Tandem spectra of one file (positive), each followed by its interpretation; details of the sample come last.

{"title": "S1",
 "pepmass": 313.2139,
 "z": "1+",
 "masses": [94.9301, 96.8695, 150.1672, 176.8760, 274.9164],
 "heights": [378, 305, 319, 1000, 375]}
Ion formula C16H34KO3+; adduct and structure open. This ion alone may not settle the call. Some main peaks are unassigned, so the spectrum may be mixed. Elutes at 17.5 min. Energy setting: 35.

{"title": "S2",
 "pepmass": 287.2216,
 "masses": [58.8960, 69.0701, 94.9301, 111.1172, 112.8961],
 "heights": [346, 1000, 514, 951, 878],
 "annotation": ["", "C5H9+", "", "C8H15+ (C8H16O4 lost)", ""]}
Likely 2,2,4-Trimethyl-1,3-pentadienol diisobutyrate, CC(C)C(=O)OCC(C)(C)C(OC(=O)C(C)C)C(C)C (C16H30O4, [M+H]+). Confidence 0.88. Elutes at 17.5 min. Energy setting: 35.
Ranked candidates for C16H30O4 [M+H]+: 0.88 2,2,4-Trimethyl-1,3-pentadienol diisobutyrate, CC(C)C(=O)OCC(C)(C)C(OC(=O)C(C)C)C(C)C; 0.12 none of these

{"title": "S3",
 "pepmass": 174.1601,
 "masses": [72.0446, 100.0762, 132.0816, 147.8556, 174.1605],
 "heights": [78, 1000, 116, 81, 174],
 "annotation": ["C3H6NO+ (C5H14N2 lost)", "C5H10NO+ (C3H10N2 lost)", "", "", "precursor"]}
C8H20N3O+; most likely C8H19N3O as [M+H]+. No structure assigned. Confidence 0.77. Elutes at 17.4 min. Energy setting: 35.
Ranked candidates for C8H19N3O [M+H]+: 0.15 N-[3-(3-aminopropylamino)propyl]acetamide, CC(=O)NCCCNCCCN; 0.03 1-(3-aminopropyl)-3-butylurea, CCCCNC(=O)NCCCN; 0.82 none of these

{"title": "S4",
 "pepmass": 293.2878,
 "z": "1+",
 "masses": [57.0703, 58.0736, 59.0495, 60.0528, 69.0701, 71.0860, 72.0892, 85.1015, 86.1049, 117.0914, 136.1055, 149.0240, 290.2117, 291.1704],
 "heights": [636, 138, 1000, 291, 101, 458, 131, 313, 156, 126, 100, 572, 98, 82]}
C16H38NO3+; most likely C16H34O3 as [M+NH4]+. No structure assigned. The selected precursor is its M+1 isotope peak. Confidence 0.89. Elutes at 17.5 min. Energy setting: 35.

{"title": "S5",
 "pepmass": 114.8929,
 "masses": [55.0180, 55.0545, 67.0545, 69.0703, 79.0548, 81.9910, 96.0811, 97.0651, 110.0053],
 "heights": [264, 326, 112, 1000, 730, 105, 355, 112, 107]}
Not annotated. The spectrum may be mixed. Elutes at 17.5 min. Energy setting: 35.

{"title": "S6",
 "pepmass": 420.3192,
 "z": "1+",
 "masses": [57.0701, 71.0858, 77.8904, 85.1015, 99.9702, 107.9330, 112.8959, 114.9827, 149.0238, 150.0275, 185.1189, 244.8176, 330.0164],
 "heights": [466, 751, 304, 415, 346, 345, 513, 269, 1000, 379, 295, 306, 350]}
Tentatively Diisononyl phthalate, CC(C)CCCCCCOC(=O)c1ccccc1C(=O)OCCCCCCC(C)C or a related isomer (C26H42O4, [M+H]+). The selected precursor is its M+1 isotope peak. Confidence 0.54. Elutes at 17.4 min. Energy setting: 35.

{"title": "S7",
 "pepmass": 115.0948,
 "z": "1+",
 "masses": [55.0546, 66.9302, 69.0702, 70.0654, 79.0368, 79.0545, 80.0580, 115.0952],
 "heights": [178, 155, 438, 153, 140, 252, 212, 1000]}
[M+H]+ of C6H11NO; best candidate, uncertain: Caprolactam, OC1=NCCCCC1. The selected precursor is its M+1 isotope peak. Confidence 0.68. The spectrum may be mixed. Elutes at 17.5 min. Energy setting: 35.

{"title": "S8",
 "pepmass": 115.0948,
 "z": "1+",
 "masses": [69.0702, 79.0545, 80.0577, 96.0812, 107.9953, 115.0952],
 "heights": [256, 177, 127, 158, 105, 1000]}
[M+H]+ of C6H11NO; best candidate, uncertain: Caprolactam, OC1=NCCCCC1. The selected precursor is its M+1 isotope peak. Confidence 0.68. The spectrum may be mixed. Elutes at 17.4 min. Energy setting: 35.

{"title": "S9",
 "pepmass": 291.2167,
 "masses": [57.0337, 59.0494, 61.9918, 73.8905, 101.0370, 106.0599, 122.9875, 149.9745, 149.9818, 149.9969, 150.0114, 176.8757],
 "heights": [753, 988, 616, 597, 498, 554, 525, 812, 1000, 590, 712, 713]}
Best ion formula, uncertain: C15H31O5+. This scan alone may not settle the call. Some main peaks are unassigned, so the spectrum may be mixed. Elutes at 17.5 min. Energy setting: 35.

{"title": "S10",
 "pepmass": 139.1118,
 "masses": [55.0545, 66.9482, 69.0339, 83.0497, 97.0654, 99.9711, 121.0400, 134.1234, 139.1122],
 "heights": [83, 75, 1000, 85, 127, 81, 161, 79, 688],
 "annotation": ["C4H7+ (C5H8O lost)", "", "C4H5O+ (C5H10 lost)", "C5H7O+ (C4H8 lost)", "C6H9O+ (C3H6 lost)", "", "", "", "precursor"]}
[M+H]+ of C9H14O; best candidate, uncertain: Isophorone, CC1=CC(=O)CC(C)(C)C1. Confidence 0.51. Elutes at 17.4 min. Energy setting: 35.
Ranked candidates for C9H14O [M+H]+: 0.51 Isophorone, CC1=CC(=O)CC(C)(C)C1; 0.07 3,4,5-trimethylcyclohex-2-en-1-one, CC1=CC(=O)CC(C)C1C; 0.05 4-ethyl-3,4-dimethylcyclopent-2-en-1-one, CCC1(C)CC(=O)C=C1C; 0.03 5-ethyl-3-methylcyclohex-2-en-1-one, CCC1CC(=O)C=C(C)C1; 0.34 none of these

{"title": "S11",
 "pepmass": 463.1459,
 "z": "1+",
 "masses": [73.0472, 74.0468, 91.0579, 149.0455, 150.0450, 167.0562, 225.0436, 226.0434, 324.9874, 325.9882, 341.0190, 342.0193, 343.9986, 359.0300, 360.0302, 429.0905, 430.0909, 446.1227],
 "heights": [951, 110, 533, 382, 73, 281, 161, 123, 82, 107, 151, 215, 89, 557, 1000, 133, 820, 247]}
Likely siloxane background ion. Confidence 0.95. Elutes at 17.5 min. Energy setting: 35.

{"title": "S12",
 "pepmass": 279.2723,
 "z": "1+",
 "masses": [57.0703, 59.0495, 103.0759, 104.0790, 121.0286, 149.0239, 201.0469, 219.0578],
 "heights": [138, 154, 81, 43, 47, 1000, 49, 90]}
Ion formula C15H36NO3+; adduct and structure open. The selected precursor is its M+1 isotope peak. The spectrum may be mixed. Elutes at 17.5 min. Energy setting: 35.

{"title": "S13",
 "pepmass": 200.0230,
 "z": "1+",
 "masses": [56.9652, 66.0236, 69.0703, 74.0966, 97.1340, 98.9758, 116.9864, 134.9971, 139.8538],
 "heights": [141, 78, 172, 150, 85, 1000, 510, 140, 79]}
Likely inorganic or metal-containing ion. Confidence 0.80. Elutes at 17.5 min. Energy setting: 35.

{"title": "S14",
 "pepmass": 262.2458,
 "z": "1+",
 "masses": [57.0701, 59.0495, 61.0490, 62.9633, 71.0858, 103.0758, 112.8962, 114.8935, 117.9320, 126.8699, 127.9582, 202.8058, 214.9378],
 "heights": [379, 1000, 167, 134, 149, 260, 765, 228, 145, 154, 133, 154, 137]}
Ion formula C15H33O3+; adduct and structure open. The selected precursor is its M+1 isotope peak. Elutes at 17.5 min. Energy setting: 35.

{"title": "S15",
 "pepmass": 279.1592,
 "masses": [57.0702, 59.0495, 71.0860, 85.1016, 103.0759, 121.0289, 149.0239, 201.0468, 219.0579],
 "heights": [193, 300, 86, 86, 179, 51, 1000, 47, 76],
 "annotation": ["C4H9+", "C3H7O+", "C5H11+", "C6H13+ (C10H10O4 lost)", "C5H11O2+ (C11H12O2 lost)", "C7H5O2+ (C9H18O2 lost)", "C8H5O3+ (C8H18O lost)", "", ""]}
C16H23O4+; most likely C16H22O4 as [M+H]+. No structure assigned. Likely class: Benzene and substituted derivatives. Confidence 0.82. Elutes at 17.6 min. Energy setting: 35.
Ranked candidates for C16H22O4 [M+H]+: 0.30 Dibutyl phthalate, CCCCOC(=O)c1ccccc1C(=O)OCCCC; 0.09 Octyl hydrogen phthalate, CCCCCCCCOC(=O)c1ccccc1C(=O)O; 0.06 Diisobutyl phthalate, CC(C)COC(=O)c1ccccc1C(=O)OCC(C)C; 0.55 none of these

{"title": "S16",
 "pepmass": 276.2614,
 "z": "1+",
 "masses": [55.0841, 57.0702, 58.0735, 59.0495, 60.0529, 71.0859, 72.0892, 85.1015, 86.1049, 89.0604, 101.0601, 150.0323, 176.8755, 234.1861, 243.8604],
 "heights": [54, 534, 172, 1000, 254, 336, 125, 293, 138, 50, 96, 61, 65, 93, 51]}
C16H35O3+; most likely C16H34O3 as [M+H]+. No structure assigned. The selected precursor is its M+1 isotope peak. Confidence 0.91. Elutes at 17.5 min. Energy setting: 35.

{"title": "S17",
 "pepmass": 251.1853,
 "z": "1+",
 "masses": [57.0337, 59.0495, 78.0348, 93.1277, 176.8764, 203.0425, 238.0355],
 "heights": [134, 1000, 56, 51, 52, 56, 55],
 "annotation": ["C3H5O+ (C9H22O4 lost)", "C3H7O+ (C9H20O4 lost)", "", "", "", "", ""]}
[M+H]+ of C12H26O5; best candidate, uncertain: Tetrapropylene glycol, CC(O)COC(C)COC(C)COC(C)CO. Likely class: Organooxygen compounds. Confidence 0.52. Elutes at 17.4 min. Energy setting: 35.
Ranked candidates for C12H26O5 [M+H]+: 0.52 Tetrapropylene glycol, CC(O)COC(C)COC(C)COC(C)CO; 0.06 CC(O)COC(C)COCC(C)OCC(C)O; 0.05 1-[2-[2-(2-hydroxypropoxy)propoxy]propoxy]propan-2-ol, CC(O)COCC(C)OCC(C)OCC(C)O; 0.05 CC(O)COCC(C)OC(C)COCC(C)O; 0.05 3-[3-[3-(3-hydroxypropoxy)propoxy]propoxy]propan-1-ol, OCCCOCCCOCCCOCCCO; 0.27 none of these

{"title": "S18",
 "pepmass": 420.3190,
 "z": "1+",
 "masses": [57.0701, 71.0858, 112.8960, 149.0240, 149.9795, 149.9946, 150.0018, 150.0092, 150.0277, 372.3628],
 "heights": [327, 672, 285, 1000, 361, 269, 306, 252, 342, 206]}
Ion formula C26H43O4+; adduct and structure open. The selected precursor is its M+1 isotope peak. Elutes at 17.5 min. Energy setting: 35.

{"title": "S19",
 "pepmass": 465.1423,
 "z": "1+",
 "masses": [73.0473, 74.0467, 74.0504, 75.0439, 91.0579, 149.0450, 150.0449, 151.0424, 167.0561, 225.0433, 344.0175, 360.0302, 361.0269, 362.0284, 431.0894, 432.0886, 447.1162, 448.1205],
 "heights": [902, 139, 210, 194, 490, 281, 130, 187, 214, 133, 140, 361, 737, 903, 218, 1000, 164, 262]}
Likely metal adduct ion. Confidence 0.81. Elutes at 17.5 min. Energy setting: 35.

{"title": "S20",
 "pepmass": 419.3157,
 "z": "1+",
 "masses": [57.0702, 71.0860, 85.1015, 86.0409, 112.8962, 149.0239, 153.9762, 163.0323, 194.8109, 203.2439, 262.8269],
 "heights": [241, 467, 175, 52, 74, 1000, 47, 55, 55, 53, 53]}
Ranked ion formulas (unconfirmed): C26H43O4+ (61% of fragment height). If C26H43O4+: fragments: 149.0239 C8H5O3+, 85.1015 C6H13+, 71.0860 C5H11+, 57.0702 C4H9+. Elutes at 17.5 min. Energy setting: 35.

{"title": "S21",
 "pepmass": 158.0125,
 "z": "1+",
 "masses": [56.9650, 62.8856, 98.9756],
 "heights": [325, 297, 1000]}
Likely calcium adduct ion: CaC4H8NO3+. This scan alone may not settle the call. Confidence 0.85. Elutes at 17.5 min. Energy setting: 35.

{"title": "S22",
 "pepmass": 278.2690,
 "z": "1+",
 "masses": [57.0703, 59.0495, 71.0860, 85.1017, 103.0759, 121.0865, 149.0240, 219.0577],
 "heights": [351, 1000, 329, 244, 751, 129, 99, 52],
 "annotation": ["C4H9+", "C3H7O+", "C5H11+", "C6H13+ (C9H23NO3 lost)", "C5H11O2+ (C10H25NO lost)", "C5H13O3+ (C10H23N lost)", "", ""]}
Tentatively 1-[2-(2-methoxyethoxy)ethoxy]decane, CCCCCCCCCCOCCOCCOC or a related isomer (C15H32O3, [M+NH4]+). Likely class: Organooxygen compounds. Confidence 0.52. Elutes at 17.5 min. Energy setting: 35.
Ranked candidates for C15H32O3 [M+NH4]+: 0.52 1-[2-(2-methoxyethoxy)ethoxy]decane, CCCCCCCCCCOCCOCCOC; 0.04 2-(1-decoxypropan-2-yloxy)ethanol, CCCCCCCCCCOCC(C)OCCO; 0.44 none of these

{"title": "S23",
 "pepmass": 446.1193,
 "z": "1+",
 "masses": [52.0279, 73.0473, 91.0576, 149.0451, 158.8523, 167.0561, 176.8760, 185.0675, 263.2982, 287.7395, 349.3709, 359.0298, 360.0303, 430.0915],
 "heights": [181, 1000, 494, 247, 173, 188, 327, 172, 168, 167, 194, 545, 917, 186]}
Likely siloxane background ion. Confidence 0.95. Elutes at 17.5 min. Energy setting: 35.

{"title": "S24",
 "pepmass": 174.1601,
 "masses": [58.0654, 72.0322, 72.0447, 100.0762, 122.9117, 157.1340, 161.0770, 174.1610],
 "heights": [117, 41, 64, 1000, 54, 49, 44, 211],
 "annotation": ["C3H8N+ (C5H12N2O lost)", "", "C3H6NO+ (C5H14N2 lost)", "C5H10NO+ (C3H10N2 lost)", "", "C8H17N2O+ (NH3 lost)", "", "precursor"]}
[M+H]+ of C8H19N3O; best candidate, uncertain: N-[3-(3-aminopropylamino)propyl]acetamide, CC(=O)NCCCNCCCN. Likely class: Carboxylic acids and derivatives. Confidence 0.51. Elutes at 17.5 min. Energy setting: 35.
Ranked candidates for C8H19N3O [M+H]+: 0.51 N-[3-(3-aminopropylamino)propyl]acetamide, CC(=O)NCCCNCCCN; 0.49 none of these

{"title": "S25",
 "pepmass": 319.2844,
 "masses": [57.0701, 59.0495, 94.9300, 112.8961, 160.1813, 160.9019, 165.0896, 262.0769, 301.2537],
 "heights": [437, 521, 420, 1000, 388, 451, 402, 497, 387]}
Best ion formula, uncertain: C18H39O4+. This ion alone may not settle the call. Some main peaks are unassigned, so the spectrum may be mixed. Elutes at 17.5 min. Energy setting: 35.

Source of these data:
Organism: Vibrio cholerae
Instrument: Thermo Fusion Orbitrap
Study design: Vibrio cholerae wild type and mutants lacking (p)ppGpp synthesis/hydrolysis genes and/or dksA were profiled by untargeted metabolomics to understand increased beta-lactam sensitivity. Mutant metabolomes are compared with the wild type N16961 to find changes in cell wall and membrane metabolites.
Material: bacterial cells
Method: hilic pos
Strain: N16961 background
Sample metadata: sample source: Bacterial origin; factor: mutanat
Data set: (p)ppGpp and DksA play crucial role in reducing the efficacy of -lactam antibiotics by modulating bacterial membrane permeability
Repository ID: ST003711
